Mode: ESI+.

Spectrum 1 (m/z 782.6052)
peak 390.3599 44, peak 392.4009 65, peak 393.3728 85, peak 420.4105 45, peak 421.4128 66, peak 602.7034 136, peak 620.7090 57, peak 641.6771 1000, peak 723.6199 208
Best ion formula, uncertain: C45H85NO7P+. This scan alone may not settle the call. Some main peaks are unassigned, so the spectrum may be mixed. Elutes at 61.0 min.

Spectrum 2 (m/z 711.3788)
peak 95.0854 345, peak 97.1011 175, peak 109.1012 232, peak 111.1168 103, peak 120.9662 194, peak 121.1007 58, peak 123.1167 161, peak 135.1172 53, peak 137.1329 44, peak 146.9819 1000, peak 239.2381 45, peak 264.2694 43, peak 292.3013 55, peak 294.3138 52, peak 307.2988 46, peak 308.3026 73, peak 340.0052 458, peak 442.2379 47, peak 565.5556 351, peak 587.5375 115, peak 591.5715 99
Fragments with one fitting formula: 135.1172 C10H15+, 123.1167 C9H15+, 121.1007 C9H13+, 111.1168 C8H15+, 109.1012 C8H13+, 97.1011 C7H13+, 95.0854 C7H11+. Elutes at 61.0 min.

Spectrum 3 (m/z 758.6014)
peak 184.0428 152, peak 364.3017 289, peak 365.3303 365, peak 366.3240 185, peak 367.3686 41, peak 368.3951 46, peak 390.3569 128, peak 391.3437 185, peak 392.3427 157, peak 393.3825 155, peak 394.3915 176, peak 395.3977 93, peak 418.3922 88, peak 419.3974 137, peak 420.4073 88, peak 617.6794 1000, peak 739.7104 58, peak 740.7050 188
Best ion formula, uncertain: C43H85NO7P+. This scan alone may not settle the call. Some main peaks are unassigned, so the spectrum may be mixed. Elutes at 61.1 min.

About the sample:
Sample origin: Homo sapiens
Instrument: LTQ Orbitrap Velos
Study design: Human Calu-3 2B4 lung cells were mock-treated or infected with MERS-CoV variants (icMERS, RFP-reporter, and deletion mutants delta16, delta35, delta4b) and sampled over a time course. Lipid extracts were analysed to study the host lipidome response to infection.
Sample: method: lipidomics, positive mode; time: 12 hours; material: Calu-3 2B4 cells; treatment: MERS-CoV delta35 mutant infection
Data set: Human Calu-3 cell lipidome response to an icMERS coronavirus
